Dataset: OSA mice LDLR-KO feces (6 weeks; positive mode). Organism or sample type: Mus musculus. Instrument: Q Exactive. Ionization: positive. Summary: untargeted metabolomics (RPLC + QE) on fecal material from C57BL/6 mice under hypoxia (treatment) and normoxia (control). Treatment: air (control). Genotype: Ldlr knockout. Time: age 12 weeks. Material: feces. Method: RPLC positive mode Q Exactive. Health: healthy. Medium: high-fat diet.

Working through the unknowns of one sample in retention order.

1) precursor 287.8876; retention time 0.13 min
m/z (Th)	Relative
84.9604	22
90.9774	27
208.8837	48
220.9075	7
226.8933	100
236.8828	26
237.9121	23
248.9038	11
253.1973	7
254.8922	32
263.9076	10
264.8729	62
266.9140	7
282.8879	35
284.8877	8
Reads as inorganic or metal-containing ion.

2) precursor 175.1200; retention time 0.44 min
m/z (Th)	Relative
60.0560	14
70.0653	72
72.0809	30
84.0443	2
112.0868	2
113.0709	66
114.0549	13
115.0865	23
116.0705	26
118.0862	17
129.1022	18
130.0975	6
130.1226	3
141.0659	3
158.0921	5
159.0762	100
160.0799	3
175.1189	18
Likely Arginine, NC(N)=NCCCC(N)C(=O)O (C6H14N4O2, [M+H]+).
Chance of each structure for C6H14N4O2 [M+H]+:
- Arginine, NC(N)=NCCCC(N)C(=O)O: 0.89
- something else: 0.11

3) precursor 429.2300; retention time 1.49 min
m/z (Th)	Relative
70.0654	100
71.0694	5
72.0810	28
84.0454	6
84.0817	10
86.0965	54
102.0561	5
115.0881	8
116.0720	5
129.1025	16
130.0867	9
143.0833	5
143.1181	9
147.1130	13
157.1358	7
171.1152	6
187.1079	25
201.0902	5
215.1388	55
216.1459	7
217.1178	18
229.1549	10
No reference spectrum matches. No formula scored well. Small ions: 130.0867 C6H12NO2+, 86.0965 C5H12N+, 84.0817 C5H10N+, 72.0810 C4H10N+, 70.0654 C4H8N+.

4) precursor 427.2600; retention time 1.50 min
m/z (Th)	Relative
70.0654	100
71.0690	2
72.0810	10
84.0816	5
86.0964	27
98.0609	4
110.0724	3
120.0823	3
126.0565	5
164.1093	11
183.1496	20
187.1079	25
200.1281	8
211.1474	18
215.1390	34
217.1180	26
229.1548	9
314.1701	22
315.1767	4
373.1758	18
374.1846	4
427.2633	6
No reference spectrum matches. No formula scored well. Small ions: 86.0964 C5H12N+, 72.0810 C4H10N+, 70.0654 C4H8N+.

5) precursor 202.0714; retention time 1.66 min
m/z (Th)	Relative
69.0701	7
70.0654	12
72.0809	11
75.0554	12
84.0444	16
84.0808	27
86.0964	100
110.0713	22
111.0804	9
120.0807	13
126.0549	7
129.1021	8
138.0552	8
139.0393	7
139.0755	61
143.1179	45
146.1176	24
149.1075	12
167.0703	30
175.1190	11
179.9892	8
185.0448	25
Tentative composition C8H12NO5+.

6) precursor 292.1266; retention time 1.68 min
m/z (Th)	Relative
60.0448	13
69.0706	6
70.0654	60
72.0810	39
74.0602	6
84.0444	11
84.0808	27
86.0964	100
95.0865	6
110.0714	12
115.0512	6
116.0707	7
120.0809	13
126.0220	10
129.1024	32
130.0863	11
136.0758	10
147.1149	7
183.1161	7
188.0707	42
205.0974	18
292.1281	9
Tentatively NC(CO)C(=O)NC(Cc1c[nH]c2ccccc12)C(=O)O or a related isomer (C14H17N3O4, [M+H]+). Likely class: Carboxylic acids and derivatives.
Chance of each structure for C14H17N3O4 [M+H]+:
- NC(CO)C(=O)NC(Cc1c[nH]c2ccccc12)C(=O)O: 0.67
- something else: 0.33

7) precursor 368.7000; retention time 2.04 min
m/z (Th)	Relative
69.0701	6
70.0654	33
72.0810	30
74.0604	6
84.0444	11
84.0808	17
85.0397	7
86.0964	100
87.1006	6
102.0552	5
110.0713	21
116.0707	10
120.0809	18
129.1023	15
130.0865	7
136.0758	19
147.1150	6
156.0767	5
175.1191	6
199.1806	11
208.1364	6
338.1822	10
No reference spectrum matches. No formula scored well. Small ions: 120.0809 C8H10N+, 86.0964 C5H12N+, 84.0808 C5H10N+, 72.0810 C4H10N+, 70.0654 C4H8N+.

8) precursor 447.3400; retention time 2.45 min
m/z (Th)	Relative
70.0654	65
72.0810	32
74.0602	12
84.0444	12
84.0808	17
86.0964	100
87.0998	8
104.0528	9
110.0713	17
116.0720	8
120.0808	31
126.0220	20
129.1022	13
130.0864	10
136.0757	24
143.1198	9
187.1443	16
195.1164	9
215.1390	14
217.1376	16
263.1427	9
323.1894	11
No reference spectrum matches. No formula scored well. Small ions: 120.0808 C8H10N+, 86.0964 C5H12N+, 84.0808 C5H10N+, 72.0810 C4H10N+, 70.0654 C4H8N+.

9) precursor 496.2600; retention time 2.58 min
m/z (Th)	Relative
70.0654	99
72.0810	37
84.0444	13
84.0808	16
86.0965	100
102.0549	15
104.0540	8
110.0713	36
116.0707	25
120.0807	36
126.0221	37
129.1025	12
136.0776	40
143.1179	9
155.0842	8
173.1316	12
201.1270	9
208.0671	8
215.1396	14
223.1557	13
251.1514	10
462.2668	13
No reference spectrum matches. No formula scored well. Small ions: 120.0807 C8H10N+, 116.0707 C5H10NO2+, 86.0965 C5H12N+, 72.0810 C4H10N+, 70.0654 C4H8N+.

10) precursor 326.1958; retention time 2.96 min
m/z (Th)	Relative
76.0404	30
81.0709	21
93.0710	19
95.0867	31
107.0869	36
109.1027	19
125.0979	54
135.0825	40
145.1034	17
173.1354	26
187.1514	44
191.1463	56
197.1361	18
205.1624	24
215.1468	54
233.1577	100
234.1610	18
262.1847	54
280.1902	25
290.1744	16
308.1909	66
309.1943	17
Tentative composition C17H28NO5+. The call may need more than this one scan. Some main peaks are unassigned, so the spectrum may be mixed.

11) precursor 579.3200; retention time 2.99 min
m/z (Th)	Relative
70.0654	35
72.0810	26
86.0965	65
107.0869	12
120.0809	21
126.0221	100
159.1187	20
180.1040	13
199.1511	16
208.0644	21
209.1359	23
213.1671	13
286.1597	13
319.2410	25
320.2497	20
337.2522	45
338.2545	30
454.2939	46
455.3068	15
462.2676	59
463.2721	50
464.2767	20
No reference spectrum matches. No formula scored well. Small ions: 120.0809 C8H10N+, 86.0965 C5H12N+, 72.0810 C4H10N+, 70.0654 C4H8N+.

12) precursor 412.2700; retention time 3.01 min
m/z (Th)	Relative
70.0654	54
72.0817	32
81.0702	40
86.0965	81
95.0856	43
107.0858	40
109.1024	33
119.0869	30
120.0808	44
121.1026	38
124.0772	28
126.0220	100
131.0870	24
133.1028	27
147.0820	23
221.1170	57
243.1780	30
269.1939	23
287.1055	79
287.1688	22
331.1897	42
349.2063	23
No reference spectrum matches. No formula scored well. Small ions: 120.0808 C8H10N+, 95.0856 C7H11+, 86.0965 C5H12N+, 81.0702 C6H9+, 70.0654 C4H8N+.

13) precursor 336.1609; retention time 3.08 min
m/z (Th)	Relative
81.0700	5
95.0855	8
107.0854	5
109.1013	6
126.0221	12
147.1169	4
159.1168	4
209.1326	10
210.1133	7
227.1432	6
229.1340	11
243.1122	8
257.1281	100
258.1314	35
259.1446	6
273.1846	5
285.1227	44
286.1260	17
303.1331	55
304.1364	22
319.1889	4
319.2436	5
Reads as metal adduct ion.

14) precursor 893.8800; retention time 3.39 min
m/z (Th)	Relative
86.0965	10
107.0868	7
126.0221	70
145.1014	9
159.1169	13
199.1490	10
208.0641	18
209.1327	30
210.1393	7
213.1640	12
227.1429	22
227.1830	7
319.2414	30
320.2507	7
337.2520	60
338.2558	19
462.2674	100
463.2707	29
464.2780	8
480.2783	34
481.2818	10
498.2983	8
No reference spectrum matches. No formula scored well. Small ions: 159.1169 C12H15+, 145.1014 C11H13+, 86.0965 C5H12N+.

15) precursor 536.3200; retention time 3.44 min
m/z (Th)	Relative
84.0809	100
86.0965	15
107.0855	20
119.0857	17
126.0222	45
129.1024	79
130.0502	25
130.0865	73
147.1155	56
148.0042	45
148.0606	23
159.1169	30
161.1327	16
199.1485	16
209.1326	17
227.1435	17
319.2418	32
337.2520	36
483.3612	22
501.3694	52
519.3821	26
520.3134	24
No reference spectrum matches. No formula scored well. Small ions: 159.1169 C12H15+, 130.0502 C5H8NO3+, 119.0857 C9H11+, 107.0855 C8H11+, 84.0809 C5H10N+.

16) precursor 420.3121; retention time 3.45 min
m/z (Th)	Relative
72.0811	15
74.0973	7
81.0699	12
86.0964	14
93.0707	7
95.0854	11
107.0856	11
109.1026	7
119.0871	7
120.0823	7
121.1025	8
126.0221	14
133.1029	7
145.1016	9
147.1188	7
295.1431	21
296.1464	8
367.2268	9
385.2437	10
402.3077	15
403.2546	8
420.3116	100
Tentative composition C25H42NO4+.

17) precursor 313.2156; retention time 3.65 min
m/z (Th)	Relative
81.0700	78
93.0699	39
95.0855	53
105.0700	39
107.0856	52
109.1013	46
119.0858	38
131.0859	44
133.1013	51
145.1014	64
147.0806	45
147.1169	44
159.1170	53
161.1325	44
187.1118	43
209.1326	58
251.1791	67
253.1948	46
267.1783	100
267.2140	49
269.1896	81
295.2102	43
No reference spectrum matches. No formula scored well. Neutral losses: C2H4O2 to 253.1948. Small ions: 159.1170 C12H15+, 145.1014 C11H13+, 107.0856 C8H11+, 95.0855 C7H11+, 81.0700 C6H9+.

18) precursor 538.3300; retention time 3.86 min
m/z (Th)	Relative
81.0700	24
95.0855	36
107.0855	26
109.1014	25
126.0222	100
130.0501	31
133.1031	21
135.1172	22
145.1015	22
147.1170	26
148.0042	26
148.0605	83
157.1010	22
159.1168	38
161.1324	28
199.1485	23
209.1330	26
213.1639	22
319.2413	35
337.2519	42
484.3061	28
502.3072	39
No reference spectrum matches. Tentative formulas, best first: C29H49NO6P+ 0.27; C28H48N3O5S+ 0.09. Neutral losses: 2 H2O to 502.3072. Small ions: 161.1324 C12H17+, 159.1168 C12H15+, 130.0501 C5H8NO3+, 107.0855 C8H11+, 95.0855 C7H11+.

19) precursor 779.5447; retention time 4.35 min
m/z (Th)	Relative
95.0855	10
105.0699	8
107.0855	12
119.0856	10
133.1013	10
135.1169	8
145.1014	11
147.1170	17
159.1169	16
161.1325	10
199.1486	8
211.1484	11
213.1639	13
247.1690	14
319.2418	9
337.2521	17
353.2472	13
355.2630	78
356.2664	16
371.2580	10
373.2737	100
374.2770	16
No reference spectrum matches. No formula scored well. Small ions: 161.1325 C12H17+, 159.1169 C12H15+, 147.1170 C11H15+, 145.1014 C11H13+, 107.0855 C8H11+.

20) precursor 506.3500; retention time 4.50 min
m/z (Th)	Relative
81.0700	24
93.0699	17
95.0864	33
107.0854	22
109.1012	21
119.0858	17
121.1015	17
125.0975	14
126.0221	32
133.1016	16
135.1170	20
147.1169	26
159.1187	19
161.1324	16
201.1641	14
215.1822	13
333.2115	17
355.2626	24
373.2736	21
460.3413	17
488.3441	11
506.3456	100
Tentative composition C29H48NO6+.

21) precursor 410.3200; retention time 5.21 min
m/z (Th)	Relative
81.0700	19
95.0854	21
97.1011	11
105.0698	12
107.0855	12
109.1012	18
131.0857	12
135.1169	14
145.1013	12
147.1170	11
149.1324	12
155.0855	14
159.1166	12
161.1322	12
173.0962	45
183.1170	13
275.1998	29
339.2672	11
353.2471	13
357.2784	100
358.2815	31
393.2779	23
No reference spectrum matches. No formula scored well. Small ions: 155.0855 C12H11+, 135.1169 C10H15+, 109.1012 C8H13+, 95.0854 C7H11+, 81.0700 C6H9+.

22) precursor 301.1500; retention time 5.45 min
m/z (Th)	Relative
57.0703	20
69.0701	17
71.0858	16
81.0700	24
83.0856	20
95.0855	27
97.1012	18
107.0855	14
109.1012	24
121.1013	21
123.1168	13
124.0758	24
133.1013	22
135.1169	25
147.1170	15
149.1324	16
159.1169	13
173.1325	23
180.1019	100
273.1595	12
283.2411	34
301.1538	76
Tentative composition C15H22N2NaO3+. The call may need more than this one scan.

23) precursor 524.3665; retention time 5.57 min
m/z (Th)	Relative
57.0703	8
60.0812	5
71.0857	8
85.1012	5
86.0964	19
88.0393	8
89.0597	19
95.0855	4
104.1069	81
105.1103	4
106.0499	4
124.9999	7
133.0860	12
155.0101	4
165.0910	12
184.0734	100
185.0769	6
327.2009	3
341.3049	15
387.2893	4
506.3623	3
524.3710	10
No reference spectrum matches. No formula scored well. Small ions: 104.1069 C5H14NO+, 89.0597 C4H9O2+, 88.0393 C3H6NO2+, 86.0964 C5H12N+, 57.0703 C4H9+.
